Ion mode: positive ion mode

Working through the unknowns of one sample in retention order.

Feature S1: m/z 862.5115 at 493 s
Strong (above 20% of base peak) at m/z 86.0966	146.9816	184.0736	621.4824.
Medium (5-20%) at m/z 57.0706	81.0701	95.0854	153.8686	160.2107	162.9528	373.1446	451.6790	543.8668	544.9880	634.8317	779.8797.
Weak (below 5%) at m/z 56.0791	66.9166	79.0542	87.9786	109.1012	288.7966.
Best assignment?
Low-mass fragments fit 95.0854 C7H11+, 86.0966 C5H12N+, 81.0701 C6H9+.

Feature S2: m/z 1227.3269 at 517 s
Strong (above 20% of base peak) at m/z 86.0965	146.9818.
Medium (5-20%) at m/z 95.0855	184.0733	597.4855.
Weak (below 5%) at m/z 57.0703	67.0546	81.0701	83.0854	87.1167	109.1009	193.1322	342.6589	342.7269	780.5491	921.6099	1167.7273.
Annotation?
Low-mass fragments fit 95.0855 C7H11+, 86.0965 C5H12N+.

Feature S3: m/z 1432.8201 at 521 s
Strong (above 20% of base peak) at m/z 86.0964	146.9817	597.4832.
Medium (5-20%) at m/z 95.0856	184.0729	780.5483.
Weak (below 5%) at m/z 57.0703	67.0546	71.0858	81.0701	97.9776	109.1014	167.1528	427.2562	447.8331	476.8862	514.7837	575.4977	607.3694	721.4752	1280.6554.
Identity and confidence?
Low-mass fragments fit 95.0856 C7H11+, 86.0964 C5H12N+.

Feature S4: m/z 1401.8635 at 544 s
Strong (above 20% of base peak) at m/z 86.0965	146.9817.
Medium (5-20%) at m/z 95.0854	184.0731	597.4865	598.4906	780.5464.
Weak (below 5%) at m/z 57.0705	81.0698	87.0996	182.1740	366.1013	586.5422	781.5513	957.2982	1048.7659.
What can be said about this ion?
Low-mass fragments fit 95.0854 C7H11+, 86.0965 C5H12N+.

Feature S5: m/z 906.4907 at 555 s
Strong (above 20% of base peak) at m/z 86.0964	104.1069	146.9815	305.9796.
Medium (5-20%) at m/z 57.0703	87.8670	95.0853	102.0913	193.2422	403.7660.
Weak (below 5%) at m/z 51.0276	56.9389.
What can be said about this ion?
Low-mass fragments fit 104.1069 C5H14NO+, 102.0913 C5H12NO+, 95.0853 C7H11+, 86.0964 C5H12N+, 57.0703 C4H9+.
